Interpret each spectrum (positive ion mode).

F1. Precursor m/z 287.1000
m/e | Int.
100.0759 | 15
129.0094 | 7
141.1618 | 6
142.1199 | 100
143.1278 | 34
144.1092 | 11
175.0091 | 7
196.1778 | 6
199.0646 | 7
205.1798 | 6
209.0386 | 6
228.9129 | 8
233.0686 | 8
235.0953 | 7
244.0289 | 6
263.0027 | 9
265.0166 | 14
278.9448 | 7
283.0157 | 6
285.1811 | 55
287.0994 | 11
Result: The ion is C13H16N2NaO4+. This ion alone may not settle the call. Some main peaks are unassigned, so the spectrum may be mixed. Eluted at 1.7 min.

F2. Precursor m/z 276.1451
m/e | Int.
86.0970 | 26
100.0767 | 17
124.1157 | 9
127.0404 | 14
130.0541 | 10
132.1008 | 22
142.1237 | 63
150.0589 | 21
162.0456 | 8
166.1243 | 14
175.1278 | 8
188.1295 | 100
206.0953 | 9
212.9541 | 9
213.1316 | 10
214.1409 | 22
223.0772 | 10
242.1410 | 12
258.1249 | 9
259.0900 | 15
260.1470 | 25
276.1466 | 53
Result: Best ion formula, uncertain: C12H22NO6+. This scan alone may not settle the call. Eluted at 0.5 min.
Fragment ions: 86.0970 C5H12N+ (C7H10O6 lost) | 100.0767 C5H10NO+ (C7H12O5 lost) | 132.1008 C6H14NO2+ (C6H8O4 lost) | 142.1237 C8H16NO+ (C4H6O5 lost) | 188.1295 C9H18NO3+ (C3H4O3 lost) | 276.1466 precursor

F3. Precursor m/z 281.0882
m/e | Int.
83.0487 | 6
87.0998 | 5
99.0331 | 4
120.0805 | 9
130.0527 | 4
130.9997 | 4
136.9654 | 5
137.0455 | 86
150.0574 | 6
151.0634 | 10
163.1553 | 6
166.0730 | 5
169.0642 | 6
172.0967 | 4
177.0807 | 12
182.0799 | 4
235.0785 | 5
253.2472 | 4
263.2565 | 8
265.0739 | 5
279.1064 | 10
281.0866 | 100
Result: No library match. No formula scored well. Low-mass fragments fit 120.0805 C8H10N+. Eluted at 0.5 min.

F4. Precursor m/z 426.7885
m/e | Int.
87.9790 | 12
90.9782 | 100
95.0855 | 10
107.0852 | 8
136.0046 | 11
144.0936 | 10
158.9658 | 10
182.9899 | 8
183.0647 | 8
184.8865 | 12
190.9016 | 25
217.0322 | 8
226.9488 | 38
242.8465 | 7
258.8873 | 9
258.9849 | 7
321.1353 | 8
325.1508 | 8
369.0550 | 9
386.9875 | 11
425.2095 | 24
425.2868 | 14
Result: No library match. No formula scored well. Low-mass fragments fit 107.0852 C8H11+, 95.0855 C7H11+. Eluted at 9.6 min.

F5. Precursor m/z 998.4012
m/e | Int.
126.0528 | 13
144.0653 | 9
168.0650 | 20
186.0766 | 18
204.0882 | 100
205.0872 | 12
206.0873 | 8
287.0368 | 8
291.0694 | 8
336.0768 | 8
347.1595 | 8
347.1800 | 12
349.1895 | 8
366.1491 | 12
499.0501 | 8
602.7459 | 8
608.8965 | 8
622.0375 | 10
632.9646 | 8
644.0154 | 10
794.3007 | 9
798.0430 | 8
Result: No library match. No formula scored well. Low-mass fragments fit 144.0653 C6H10NO3+. Eluted at 0.6 min.

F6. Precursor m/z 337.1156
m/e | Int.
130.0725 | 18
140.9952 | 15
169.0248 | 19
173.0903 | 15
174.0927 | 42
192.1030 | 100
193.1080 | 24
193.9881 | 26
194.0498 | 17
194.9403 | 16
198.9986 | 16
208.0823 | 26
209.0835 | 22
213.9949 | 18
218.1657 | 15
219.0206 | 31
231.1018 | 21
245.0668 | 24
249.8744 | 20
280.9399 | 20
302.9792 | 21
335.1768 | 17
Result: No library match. Candidate ion formulas, none certain: C14H17N4O6+ (60% of fragment height). Eluted at 1.2 min.

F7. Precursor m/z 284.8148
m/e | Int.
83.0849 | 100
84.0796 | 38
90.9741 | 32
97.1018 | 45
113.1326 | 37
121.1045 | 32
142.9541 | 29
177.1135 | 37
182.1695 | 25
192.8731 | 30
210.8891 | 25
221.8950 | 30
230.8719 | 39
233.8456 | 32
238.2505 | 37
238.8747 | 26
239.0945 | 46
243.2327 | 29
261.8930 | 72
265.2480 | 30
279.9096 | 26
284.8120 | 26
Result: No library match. No formula scored well. Low-mass fragments fit 84.0796 C5H10N+, 83.0849 C6H11+. Possible markers: 84.0796 (lysine or pipecolate immonium). Eluted at 8.3 min.

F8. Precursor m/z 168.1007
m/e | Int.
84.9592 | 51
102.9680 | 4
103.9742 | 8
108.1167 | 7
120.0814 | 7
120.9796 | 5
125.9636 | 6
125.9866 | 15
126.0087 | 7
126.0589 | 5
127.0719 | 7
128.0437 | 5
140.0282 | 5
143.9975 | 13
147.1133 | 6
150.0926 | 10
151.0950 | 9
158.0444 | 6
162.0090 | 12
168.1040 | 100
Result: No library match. No formula scored well. Low-mass fragments fit 120.0814 C8H10N+. Eluted at 3.1 min.

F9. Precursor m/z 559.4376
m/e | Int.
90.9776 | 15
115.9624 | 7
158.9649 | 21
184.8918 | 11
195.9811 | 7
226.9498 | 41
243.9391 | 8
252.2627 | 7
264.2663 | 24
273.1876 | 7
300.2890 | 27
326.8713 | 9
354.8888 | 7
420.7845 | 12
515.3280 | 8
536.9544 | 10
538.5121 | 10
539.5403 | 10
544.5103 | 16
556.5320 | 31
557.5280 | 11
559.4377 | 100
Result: Best ion formula, uncertain: C35H59O5+. This scan alone may not settle the call. Some main peaks are unassigned, so the spectrum may be mixed. Eluted at 9.4 min.

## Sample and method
Organism or sample type: Homo sapiens
Acquired on: impact
Study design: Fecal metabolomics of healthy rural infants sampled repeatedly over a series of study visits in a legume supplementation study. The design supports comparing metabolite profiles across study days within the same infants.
This injection: method: C18 reverse phase, ESI positive, Maxis Impact HD; clinical group: healthy; material: feces; time: day 0; extract: ethanol-water (9:1)
Study: Malawi Legume Study
Tags: Stool, metabolomics
